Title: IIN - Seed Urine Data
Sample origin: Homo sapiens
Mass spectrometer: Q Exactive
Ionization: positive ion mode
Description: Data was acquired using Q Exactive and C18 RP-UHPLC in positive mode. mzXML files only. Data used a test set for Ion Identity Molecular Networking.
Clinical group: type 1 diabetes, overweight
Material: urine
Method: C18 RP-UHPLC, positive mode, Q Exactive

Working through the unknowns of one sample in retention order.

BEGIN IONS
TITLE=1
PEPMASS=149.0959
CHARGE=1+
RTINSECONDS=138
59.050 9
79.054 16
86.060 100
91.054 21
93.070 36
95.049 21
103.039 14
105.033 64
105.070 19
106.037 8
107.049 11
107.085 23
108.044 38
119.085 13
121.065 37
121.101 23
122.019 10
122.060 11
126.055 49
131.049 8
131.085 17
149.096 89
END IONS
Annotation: The ion is C10H13O+.
Peak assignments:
  59.050: C3H7O+ loss of C7H6
  79.054: C6H7+ loss of C4H6O
  91.054: C7H7+ loss of C3H6O
  93.070: C7H9+ loss of C3H4O
  95.049: C6H7O+ loss of C4H6
  105.033: C7H5O+ loss of C3H8
  105.070: C8H9+ loss of C2H4O
  107.049: C7H7O+ loss of C3H6
  107.085: C8H11+ loss of C2H2O
  119.085: C9H11+ loss of CH2O
  121.065: C8H9O+ loss of C2H4
  121.101: C9H13+ loss of CO
  131.085: C10H11+ loss of H2O
  149.096: precursor

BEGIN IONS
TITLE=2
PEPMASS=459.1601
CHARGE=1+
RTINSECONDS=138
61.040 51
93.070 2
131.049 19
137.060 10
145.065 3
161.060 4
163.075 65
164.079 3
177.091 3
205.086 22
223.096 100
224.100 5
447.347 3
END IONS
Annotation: Ranked ion formulas (unconfirmed): C19H27N2O11+ (score 0.65, explains 93%). If right, neutral C19H26N2O11, [M+H]+. Under C19H27N2O11+: main product ions: 223.096 C12H15O4+, 205.086 C12H13O3+, 163.075 C10H11O2+, 137.060 C8H9O2+, 131.049 C9H7O+.

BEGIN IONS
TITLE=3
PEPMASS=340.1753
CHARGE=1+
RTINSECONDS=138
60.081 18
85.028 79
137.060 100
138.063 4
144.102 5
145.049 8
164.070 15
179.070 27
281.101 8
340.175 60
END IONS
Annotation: Likely formula C17H25NO6 ([M+H]+, ion C17H26NO6+). Class: Fatty Acyls.
Structure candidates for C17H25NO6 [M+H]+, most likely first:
  0.16 COc1cc(CCC(=O)OC(CC(=O)[O-])C[N+](C)(C)C)ccc1O (in silico)
  0.84 none of these
Peak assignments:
  60.081: C3H10N+
  85.028: C4H5O2+
  137.060: C8H9O2+
  144.102: C7H14NO2+ loss of C10H12O4
  145.049: C6H9O4+ loss of C11H17NO2
  164.070: C9H10NO2+ loss of C8H16O4
  179.070: C10H11O3+ loss of C7H15NO3
  281.101: C14H17O6+ loss of C3H9N
  340.175: precursor

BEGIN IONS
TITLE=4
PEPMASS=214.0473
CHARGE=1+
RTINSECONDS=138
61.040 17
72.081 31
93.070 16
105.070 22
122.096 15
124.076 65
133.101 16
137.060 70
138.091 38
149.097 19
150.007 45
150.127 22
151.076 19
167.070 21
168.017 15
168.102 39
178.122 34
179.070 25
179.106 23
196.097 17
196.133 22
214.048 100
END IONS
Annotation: Best ion formula, uncertain: C10H9NNaO3+. This ion alone may not settle the call.

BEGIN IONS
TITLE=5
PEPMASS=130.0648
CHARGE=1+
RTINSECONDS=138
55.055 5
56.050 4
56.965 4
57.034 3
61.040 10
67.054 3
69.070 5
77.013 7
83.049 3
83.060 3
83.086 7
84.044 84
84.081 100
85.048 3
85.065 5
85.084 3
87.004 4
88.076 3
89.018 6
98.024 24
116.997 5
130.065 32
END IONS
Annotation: Best ion formula, uncertain: C9H8N+. Possibly formed in the source. Some main peaks are unassigned, so the spectrum may be mixed.

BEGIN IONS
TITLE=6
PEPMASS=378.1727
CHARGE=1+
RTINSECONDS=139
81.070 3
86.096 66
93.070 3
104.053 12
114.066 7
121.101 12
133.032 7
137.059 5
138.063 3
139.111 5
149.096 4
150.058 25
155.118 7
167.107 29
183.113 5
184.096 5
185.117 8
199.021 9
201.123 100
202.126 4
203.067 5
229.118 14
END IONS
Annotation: Low-mass fragments fit 155.118 C8H15N2O+, 121.101 C9H13+, 114.066 C4H8N3O+, 86.096 C5H12N+. Possible markers: 86.096 (leucine or isoleucine immonium).

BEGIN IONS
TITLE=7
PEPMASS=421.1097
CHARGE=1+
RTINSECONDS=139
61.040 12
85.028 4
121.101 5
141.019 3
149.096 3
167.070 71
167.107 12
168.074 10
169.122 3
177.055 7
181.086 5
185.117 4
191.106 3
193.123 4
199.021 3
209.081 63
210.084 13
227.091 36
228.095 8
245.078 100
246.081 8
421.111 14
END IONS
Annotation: Likely formula C18H22O10 ([M+Na]+, ion C18H22NaO10+).
Peak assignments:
  85.028: C4H5O2+
  121.101: C9H13+
  167.070: C9H11O3+
  167.107: C10H15O2+
  177.055: C10H9O3+
  181.086: C10H13O3+
  185.117: C10H17O3+
  209.081: C11H13O4+
  227.091: C11H15O5+ loss of C7H7NaO5
  245.078: C12H14NaO4+ loss of C6H8O6
  421.111: precursor

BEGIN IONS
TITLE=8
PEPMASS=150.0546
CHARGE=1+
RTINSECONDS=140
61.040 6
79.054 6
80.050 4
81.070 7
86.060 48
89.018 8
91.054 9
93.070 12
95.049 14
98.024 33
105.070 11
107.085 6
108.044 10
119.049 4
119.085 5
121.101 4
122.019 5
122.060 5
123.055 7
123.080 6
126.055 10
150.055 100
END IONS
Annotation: Best ion formula, uncertain: C8H8NO2+.

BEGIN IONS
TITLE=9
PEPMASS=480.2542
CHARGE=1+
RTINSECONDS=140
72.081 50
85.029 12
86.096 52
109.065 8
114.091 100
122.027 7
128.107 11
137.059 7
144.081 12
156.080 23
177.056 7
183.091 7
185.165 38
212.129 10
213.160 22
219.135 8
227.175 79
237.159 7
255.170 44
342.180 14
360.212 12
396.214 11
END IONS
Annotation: Likely formula C20H37N3O10 ([M+H]+, ion C20H38N3O10+).
Peak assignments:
  72.081: C4H10N+
  85.029: C4H5O2+
  86.096: C5H12N+
  109.065: C7H9O+
  114.091: C6H12NO+
  128.107: C7H14NO+
  137.059: C8H9O2+
  144.081: C10H10N+
  156.080: C11H10N+
  183.091: C12H11N2+
  185.165: C10H21N2O+
  212.129: C11H18NO3+
  213.160: C11H21N2O2+
  219.135: C9H19N2O4+
  227.175: C12H23N2O2+
  237.159: C13H21N2O2+
  255.170: C13H23N2O3+
  342.180: C16H26N2O6+•
  360.212: C16H30N3O6+ loss of C4H8O4
  396.214: C19H30N3O6+ loss of CH8O4

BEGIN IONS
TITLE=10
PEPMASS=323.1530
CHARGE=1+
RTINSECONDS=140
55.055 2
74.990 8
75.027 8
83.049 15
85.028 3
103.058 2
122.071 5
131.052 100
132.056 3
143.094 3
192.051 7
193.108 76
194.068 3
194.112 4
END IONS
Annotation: Ranked ion formulas (unconfirmed): C15H23N4O2S+ (score 0.29, explains 85%). Low-mass fragments fit 122.071 C6H8N3+, 83.049 C5H7O+.

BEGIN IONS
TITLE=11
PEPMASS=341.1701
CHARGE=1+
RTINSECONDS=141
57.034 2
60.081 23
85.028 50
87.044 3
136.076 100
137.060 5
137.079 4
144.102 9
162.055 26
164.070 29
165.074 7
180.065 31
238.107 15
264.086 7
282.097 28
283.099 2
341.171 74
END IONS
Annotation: Best ion formula, uncertain: C16H25N2O6+.
Peak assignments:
  60.081: C3H10N+
  85.028: C4H5O2+
  136.076: C8H10NO+
  137.060: C8H9O2+
  144.102: C7H14NO2+ loss of C9H11NO4
  162.055: C9H8NO2+ loss of C7H17NO4
  164.070: C9H10NO2+ loss of C7H15NO4
  180.065: C9H10NO3+ loss of C7H15NO3
  238.107: C12H16NO4+ loss of C4H9NO2
  264.086: C13H14NO5+ loss of C3H11NO
  282.097: C13H16NO6+ loss of C3H9N
  341.171: precursor

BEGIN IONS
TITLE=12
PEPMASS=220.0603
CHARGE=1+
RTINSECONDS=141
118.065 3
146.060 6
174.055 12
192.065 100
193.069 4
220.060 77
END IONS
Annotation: Tentatively 4-hydroxy-8-methoxyquinoline-2-carboxylic acid, COc1cccc2c(O)cc(C(=O)O)nc12 (C11H9NO4, [M+H]+). Class: Quinolines and derivatives.
Structure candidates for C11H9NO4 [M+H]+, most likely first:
  0.56 4-hydroxy-8-methoxyquinoline-2-carboxylic acid, COc1cccc2c(O)cc(C(=O)O)nc12
  0.44 none of these
Peak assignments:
  146.060: C9H8NO+ loss of C2H2O3
  174.055: C10H8NO2+ loss of CH2O2
  192.065: C10H10NO3+ loss of CO
  220.060: precursor

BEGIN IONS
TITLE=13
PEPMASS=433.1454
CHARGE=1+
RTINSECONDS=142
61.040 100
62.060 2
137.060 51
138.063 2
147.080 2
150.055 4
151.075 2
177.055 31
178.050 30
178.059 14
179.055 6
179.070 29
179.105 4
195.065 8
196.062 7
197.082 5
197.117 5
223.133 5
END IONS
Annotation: Unknown.

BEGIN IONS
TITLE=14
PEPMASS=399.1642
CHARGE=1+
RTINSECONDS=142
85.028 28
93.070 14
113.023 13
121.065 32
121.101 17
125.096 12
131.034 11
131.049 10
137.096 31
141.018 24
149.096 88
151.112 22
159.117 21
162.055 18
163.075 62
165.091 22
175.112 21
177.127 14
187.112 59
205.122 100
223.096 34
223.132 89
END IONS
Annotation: Likely formula C19H26O9 ([M+H]+, ion C19H27O9+).
Peak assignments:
  85.028: C4H5O2+
  93.070: C7H9+
  113.023: C5H5O3+
  121.065: C8H9O+
  121.101: C9H13+
  125.096: C8H13O+
  131.034: C5H7O4+
  131.049: C9H7O+
  137.096: C9H13O+
  141.018: C6H5O4+
  149.096: C10H13O+
  151.112: C10H15O+
  159.117: C12H15+
  163.075: C10H11O2+
  165.091: C10H13O2+
  175.112: C12H15O+
  177.127: C12H17O+
  187.112: C13H15O+
  205.122: C13H17O2+ loss of C6H10O7
  223.096: C12H15O4+ loss of C7H12O5
  223.132: C13H19O3+ loss of C6H8O6

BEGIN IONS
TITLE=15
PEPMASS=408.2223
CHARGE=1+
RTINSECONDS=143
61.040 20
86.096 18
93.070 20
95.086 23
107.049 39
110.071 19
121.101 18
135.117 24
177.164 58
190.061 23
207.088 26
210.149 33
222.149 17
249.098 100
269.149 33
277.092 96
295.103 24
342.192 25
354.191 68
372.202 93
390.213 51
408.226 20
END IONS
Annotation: Likely formula C18H33NO9 ([M+H]+, ion C18H34NO9+). A better scan would help confirm this.
Peak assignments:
  86.096: C5H12N+
  93.070: C7H9+
  95.086: C7H11+
  107.049: C7H7O+
  121.101: C9H13+
  135.117: C10H15+
  177.164: C13H21+
  190.061: C11H10O3+•
  207.088: C11H13NO3+•
  210.149: C12H20NO2+ loss of C6H14O7
  222.149: C13H20NO2+ loss of C5H14O7
  249.098: C10H17O7+ loss of C8H17NO2
  277.092: C11H17O8+ loss of C7H17NO
  295.103: C11H19O9+ loss of C7H15N
  342.192: C17H28NO6+ loss of CH6O3
  354.191: C18H28NO6+ loss of 3 H2O
  372.202: C18H30NO7+ loss of 2 H2O
  390.213: C18H32NO8+ loss of H2O
  408.226: precursor

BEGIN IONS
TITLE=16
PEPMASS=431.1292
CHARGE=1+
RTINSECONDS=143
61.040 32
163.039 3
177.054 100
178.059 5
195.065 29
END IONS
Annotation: Ranked ion formulas (unconfirmed): C17H23N2O11+ (score 0.73, explains 100%). If right, neutral C17H22N2O11, [M+H]+. Under C17H23N2O11+: assigned ions: 195.065 C10H11O4+, 177.054 C10H9O3+.

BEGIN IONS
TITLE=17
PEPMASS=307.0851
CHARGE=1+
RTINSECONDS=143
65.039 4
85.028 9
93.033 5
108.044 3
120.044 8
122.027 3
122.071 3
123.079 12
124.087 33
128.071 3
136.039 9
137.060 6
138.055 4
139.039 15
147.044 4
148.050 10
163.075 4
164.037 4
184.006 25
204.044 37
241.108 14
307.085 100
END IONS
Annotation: Likely Cc1cc(C)nc(NS(=O)(=O)c2ccc(NC=O)cc2)n1 (C13H14N4O3S, [M+H]+). Class: Benzene and substituted derivatives.
Structure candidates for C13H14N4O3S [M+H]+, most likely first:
  0.71 Cc1cc(C)nc(NS(=O)(=O)c2ccc(NC=O)cc2)n1
  0.29 none of these
Peak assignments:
  65.039: C5H5+
  85.028: C4H5O2+
  93.033: C6H5O+
  108.044: C6H6NO+ loss of C7H9N3O2S
  120.044: C7H6NO+ (*c1ccc(NC=O)cc1)
  122.027: C3H8NO2S+ loss of C10H7N3O
  122.071: C6H8N3+ (*Nc1nc(C)cc(C)n1)
  123.079: C6H9N3+•
  124.087: C6H10N3+ (*Nc1nc(C)cc(C)n1)
  128.071: C6H10NO2+ loss of C7H5N3OS
  136.039: C7H6NO2+ loss of C6H9N3OS
  137.060: C8H9O2+ loss of C5H6N4OS
  138.055: C7H8NO2+ loss of C6H7N3OS
  139.039: C7H7O3+ loss of C6H8N4S
  147.044: C9H7O2+ loss of C4H8N4OS
  148.050: C7H6N3O+ loss of C6H9NO2S
  163.075: C10H11O2+ loss of C3H4N4OS
  164.037: C5H10NO3S+ loss of C8H5N3
  184.006: C7H6NO3S+ (*S(=O)(=O)c1ccc(NC=O)cc1)
  204.044: C6H10N3O3S+ loss of C7H5N
  241.108: C13H13N4O+ loss of H2O2S
  307.085: precursor

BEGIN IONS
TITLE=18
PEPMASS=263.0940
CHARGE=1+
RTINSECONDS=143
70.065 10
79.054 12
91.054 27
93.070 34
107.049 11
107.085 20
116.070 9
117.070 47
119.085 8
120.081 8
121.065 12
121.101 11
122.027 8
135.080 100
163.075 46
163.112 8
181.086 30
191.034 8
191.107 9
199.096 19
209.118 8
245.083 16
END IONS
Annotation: Ranked ion formulas (unconfirmed): C14H16ClN2O+ (score 0.70, explains 75%). If right, neutral C14H15ClN2O, [M+H]+. Under C14H16ClN2O+: fragment formulas: 245.083 C14H14ClN2+, 163.112 C11H15O+, 135.080 C9H11O+, 121.101 C9H13+, 121.065 C8H9O+, 120.081 C8H10N+, 119.085 C9H11+, 117.070 C9H9+, 107.085 C8H11+, 107.049 C7H7O+, 93.070 C7H9+, 91.054 C7H7+, 79.054 C6H7+, 70.065 C4H8N+. Neutral losses: H2O to 245.083.

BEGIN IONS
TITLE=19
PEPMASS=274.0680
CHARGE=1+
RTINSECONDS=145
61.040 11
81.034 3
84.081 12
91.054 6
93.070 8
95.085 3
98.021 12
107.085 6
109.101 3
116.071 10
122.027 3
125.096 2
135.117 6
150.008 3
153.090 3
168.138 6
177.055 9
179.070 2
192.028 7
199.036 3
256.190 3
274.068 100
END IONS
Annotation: Likely formula C12H13NO5 ([M+Na]+, ion C12H13NNaO5+). A better scan would help confirm this.
Peak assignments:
  81.034: C5H5O+ loss of C7H8NNaO4
  84.081: C5H10N+ loss of C7H3NaO5
  91.054: C7H7+ loss of C5H6NNaO5
  93.070: C7H9+ loss of C5H4NNaO5
  95.085: C7H11+ loss of C5H2NNaO5
  98.021: C2H5NNaO2+ loss of C10H8O3
  107.085: C8H11+ loss of C4H2NNaO5
  116.071: C5H10NO2+ loss of C7H3NaO3
  153.090: C9H13O2+ loss of C3NNaO3
  177.055: C10H9O3+ loss of C2H4NNaO2
  179.070: C10H11O3+ loss of C2H2NNaO2
  192.028: C9H6NO4+ loss of C3H7NaO
  199.036: C10H8NaO3+ loss of C2H5NO2
  274.068: precursor

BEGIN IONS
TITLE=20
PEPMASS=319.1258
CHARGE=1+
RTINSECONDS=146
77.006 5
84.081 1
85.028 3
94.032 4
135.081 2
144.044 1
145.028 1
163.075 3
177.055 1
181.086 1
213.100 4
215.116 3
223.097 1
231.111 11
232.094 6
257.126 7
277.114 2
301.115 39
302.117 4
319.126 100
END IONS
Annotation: Likely formula C14H20N2O5 ([M+Na]+, ion C14H20N2NaO5+).
Structure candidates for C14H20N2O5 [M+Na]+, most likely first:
  0.13 CC(=O)NC(CCCCn1c(C=O)ccc1CO)C(=O)O (in silico)
  0.10 CC=CC1CC(C(=O)O)N2C(=O)CC(O)C(NC(C)=O)C12
  0.77 none of these
Peak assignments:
  85.028: C4H5O2+
  135.081: C9H11O+ loss of C5H9N2NaO4
  163.075: C10H11O2+ loss of C4H9N2NaO3
  213.100: C11H14N2NaO+ loss of C3H6O4
  215.116: C11H16N2NaO+ loss of C3H4O4
  231.111: C11H16N2NaO2+ loss of C3H4O3
  232.094: C11H15NNaO3+ loss of C3H5NO2
  257.126: C13H18N2NaO2+ loss of CH2O3
  301.115: C14H18N2NaO4+ loss of H2O
  319.126: precursor

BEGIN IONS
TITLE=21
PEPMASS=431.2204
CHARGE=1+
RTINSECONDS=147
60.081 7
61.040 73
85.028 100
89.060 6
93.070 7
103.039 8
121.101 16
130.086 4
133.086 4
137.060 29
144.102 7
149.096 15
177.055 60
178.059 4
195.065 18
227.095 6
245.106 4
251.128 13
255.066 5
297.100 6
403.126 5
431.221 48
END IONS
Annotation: Ranked ion formulas (unconfirmed): C20H35N2O6S+ (score 0.18, explains 88%). Low-mass fragments fit 149.096 C10H13O+, 144.102 C7H14NO2+, 121.101 C9H13+, 103.039 C4H7O3+, 93.070 C7H9+, 89.060 C4H9O2+, 85.028 C4H5O2+, 60.081 C3H10N+. Possible markers: 85.028 (the acylcarnitine marker).

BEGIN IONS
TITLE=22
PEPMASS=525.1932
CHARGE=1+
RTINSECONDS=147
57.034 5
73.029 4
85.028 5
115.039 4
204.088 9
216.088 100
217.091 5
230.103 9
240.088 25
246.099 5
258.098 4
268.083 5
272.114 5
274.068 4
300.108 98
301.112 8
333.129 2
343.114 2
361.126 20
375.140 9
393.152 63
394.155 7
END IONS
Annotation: Tentatively COC(=O)NC(C(=O)OC)C(O)Cc1c(C)nc2n(C)c3c(ncn3C3OC(CO)C(O)C3O)c(=O)n12 (C21H28N6O10, [M+H]+). Class: Purine nucleosides.
Structure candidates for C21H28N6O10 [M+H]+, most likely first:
  0.59 COC(=O)NC(C(=O)OC)C(O)Cc1c(C)nc2n(C)c3c(ncn3C3OC(CO)C(O)C3O)c(=O)n12
  0.41 none of these
Peak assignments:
  57.034: C3H5O+
  73.029: C3H5O2+
  85.028: C4H5O2+
  204.088: C9H10N5O+
  216.088: C10H10N5O+
  246.099: C11H12N5O2+
  268.083: C13H10N5O2+
  393.152: C16H21N6O6+ loss of C5H8O4
